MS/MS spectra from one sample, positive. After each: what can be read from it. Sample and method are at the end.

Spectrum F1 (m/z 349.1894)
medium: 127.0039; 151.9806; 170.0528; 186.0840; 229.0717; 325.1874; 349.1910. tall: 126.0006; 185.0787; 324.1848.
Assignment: Formula: undetermined. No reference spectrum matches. Elutes at 4.3 min.

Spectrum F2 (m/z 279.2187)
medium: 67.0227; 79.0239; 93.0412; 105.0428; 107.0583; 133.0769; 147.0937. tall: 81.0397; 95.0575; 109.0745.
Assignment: Formula: undetermined. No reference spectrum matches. Elutes at 4.6 min.

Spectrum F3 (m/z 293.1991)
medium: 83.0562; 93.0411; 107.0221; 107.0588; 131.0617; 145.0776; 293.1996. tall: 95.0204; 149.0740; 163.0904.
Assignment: Formula: undetermined. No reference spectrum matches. Elutes at 4.3 min.

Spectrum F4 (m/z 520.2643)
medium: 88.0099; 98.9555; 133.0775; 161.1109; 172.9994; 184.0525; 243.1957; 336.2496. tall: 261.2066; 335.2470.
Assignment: Formula: undetermined. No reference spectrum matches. Elutes at 4.1 min.

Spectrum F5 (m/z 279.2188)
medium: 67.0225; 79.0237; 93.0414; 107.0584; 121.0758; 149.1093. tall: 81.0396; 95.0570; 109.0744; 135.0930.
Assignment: Low-mass fragments fit 121.0758 C7H9N2+. Formula: undetermined. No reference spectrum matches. Elutes at 5.4 min.

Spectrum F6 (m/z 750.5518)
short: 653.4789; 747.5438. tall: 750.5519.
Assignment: Tentative composition C41H77NNaO9+. This scan alone may not settle the call. Elutes at 7.1 min.

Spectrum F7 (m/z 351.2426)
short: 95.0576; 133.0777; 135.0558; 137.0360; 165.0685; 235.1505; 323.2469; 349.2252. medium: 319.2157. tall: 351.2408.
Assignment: Precursor loses CO to 323.2469, CH4O to 319.2157. Tentative composition C23H31N2O+. This scan alone may not settle the call. Elutes at 5.4 min.

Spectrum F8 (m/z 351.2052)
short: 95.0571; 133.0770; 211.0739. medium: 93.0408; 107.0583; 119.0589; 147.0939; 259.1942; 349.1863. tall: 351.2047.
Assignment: Formula: undetermined. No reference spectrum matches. Elutes at 4.4 min.

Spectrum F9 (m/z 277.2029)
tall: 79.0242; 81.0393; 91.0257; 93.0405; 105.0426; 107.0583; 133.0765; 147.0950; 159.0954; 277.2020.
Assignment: Low-mass fragments fit 133.0765 C8H9N2+. Formula: undetermined. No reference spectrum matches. Elutes at 4.4 min.

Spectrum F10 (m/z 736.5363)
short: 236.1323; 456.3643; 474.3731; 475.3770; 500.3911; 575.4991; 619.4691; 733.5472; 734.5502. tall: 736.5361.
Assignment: Tentative composition C40H75NNaO9+. Another ion of the same compound would help confirm this. Elutes at 6.9 min.

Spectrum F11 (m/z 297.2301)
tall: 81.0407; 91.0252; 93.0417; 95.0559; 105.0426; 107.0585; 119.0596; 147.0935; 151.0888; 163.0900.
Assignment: Low-mass fragments fit 119.0596 C7H7N2+. Formula: undetermined. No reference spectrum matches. Elutes at 5.3 min.

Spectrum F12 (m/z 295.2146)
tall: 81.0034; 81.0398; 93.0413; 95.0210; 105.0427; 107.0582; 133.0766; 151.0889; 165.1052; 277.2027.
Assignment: Precursor loses H2O to 277.2027. Formula: undetermined. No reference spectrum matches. Elutes at 5.2 min.

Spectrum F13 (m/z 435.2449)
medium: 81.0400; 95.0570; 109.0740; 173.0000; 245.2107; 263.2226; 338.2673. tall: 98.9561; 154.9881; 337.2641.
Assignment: Formula: undetermined. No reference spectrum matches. Elutes at 5.1 min.

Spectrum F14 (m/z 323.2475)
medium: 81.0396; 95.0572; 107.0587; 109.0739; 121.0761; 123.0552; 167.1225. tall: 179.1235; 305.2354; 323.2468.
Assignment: Precursor loses H2O to 305.2354. Low-mass fragments fit 121.0761 C7H9N2+. Formula: undetermined. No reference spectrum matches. Elutes at 6.1 min.

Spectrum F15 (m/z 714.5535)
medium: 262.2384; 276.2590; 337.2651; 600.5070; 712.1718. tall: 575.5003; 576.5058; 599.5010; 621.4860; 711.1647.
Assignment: A weak lead: HexCer 34:2;O3, C40H75NO9, [M+H]+. Elutes at 6.9 min.

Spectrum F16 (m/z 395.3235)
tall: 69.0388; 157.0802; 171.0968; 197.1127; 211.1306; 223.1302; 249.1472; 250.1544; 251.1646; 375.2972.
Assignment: Formula: undetermined. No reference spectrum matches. Elutes at 5.9 min.

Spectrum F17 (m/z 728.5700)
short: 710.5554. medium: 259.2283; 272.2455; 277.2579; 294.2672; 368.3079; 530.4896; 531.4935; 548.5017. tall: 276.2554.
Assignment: Tentative composition C41H78NO9+. This scan alone may not settle the call. Elutes at 7.1 min.

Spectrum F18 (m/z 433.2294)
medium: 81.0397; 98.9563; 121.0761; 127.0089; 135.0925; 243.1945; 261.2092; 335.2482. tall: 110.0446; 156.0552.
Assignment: Low-mass fragments fit 156.0552 C9H6N3+, 121.0761 C7H9N2+. Formula: undetermined. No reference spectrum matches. Elutes at 4.3 min.

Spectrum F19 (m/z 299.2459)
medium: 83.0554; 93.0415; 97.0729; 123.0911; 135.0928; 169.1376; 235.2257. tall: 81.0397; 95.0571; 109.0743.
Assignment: Low-mass fragments fit 123.0911 C7H11N2+. Formula: undetermined. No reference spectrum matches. Elutes at 5.6 min.

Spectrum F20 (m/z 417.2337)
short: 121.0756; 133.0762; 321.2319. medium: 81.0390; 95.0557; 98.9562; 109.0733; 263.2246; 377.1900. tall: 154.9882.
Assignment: Low-mass fragments fit 133.0762 C8H9N2+, 121.0756 C7H9N2+. Formula: undetermined. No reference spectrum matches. Elutes at 5.1 min.

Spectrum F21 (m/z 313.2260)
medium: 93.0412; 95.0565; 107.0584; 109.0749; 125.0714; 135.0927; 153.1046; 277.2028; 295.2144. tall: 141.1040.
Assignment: Precursor loses H2O to 295.2144. Low-mass fragments fit 125.0714 C6H9N2O+. Formula: undetermined. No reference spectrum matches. Elutes at 4.1 min.

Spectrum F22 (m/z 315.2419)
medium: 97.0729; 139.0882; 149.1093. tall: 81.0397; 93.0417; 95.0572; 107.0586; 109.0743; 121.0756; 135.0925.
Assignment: Low-mass fragments fit 121.0756 C7H9N2+. Formula: undetermined. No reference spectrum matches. Elutes at 4.6 min.

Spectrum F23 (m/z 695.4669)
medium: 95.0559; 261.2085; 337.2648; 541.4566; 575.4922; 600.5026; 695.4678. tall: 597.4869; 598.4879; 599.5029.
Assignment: Precursor loses H3PO4 to 597.4869. Probably PA 34:2, C37H69O8P, as [M+Na]+. This scan alone may not settle the call. Elutes at 7.0 min.

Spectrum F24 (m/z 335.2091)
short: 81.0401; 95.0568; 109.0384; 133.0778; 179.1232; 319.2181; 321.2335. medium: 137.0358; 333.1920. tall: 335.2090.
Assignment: Formula: undetermined. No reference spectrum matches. Elutes at 4.7 min.

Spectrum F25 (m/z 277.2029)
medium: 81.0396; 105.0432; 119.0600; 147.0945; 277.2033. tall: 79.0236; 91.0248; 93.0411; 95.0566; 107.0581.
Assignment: Low-mass fragments fit 119.0600 C7H7N2+. Formula: undetermined. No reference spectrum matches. Elutes at 5.2 min.

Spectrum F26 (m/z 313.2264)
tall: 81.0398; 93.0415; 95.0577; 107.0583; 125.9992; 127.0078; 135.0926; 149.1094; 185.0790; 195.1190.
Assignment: Formula: undetermined. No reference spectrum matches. Elutes at 4.7 min.

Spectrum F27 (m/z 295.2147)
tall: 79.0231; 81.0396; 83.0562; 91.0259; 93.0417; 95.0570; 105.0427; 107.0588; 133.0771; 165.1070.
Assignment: Formula: undetermined. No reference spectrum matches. Elutes at 4.7 min.

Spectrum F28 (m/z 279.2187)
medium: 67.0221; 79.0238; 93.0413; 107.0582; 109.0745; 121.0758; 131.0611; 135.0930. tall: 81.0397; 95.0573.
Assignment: Low-mass fragments fit 121.0758 C7H9N2+. Formula: undetermined. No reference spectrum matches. Elutes at 5.0 min.

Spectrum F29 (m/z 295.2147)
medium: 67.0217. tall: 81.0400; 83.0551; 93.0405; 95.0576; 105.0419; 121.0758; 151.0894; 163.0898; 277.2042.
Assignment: Precursor loses H2O to 277.2042. Low-mass fragments fit 121.0758 C7H9N2+. Formula: undetermined. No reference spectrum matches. Elutes at 4.2 min.

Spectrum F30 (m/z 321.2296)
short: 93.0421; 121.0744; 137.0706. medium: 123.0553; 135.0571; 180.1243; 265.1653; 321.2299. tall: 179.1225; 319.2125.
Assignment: Precursor loses C4H8 to 265.1653. Formula: undetermined. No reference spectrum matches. Elutes at 5.3 min.

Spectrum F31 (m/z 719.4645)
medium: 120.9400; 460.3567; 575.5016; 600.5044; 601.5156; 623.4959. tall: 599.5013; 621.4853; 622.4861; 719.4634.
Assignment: Precursor loses H3PO4 to 621.4853. Tentative composition C39H69NaO8P+. Elutes at 6.7 min.

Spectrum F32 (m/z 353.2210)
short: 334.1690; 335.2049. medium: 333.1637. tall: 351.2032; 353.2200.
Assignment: Tentative composition C20H30N2NaO2+. This scan alone may not settle the call. Elutes at 4.2 min.

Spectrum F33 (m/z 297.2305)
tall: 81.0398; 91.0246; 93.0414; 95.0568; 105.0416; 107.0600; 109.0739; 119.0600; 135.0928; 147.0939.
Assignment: Low-mass fragments fit 119.0600 C7H7N2+, 107.0600 C6H7N2+. Formula: undetermined. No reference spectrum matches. Elutes at 4.6 min.

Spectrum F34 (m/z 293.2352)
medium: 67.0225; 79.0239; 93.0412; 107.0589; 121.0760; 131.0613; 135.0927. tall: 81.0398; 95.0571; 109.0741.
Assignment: Low-mass fragments fit 121.0760 C7H9N2+. Formula: undetermined. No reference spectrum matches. Elutes at 5.6 min.

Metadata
Source given for the study: Several mushrooms species
Instrument: impact HD
Extract: methanol
Material: mushroom fruiting body tissue
Setting: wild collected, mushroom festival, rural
Dataset: Mount Pisgah Mushrooms 2019 Samples
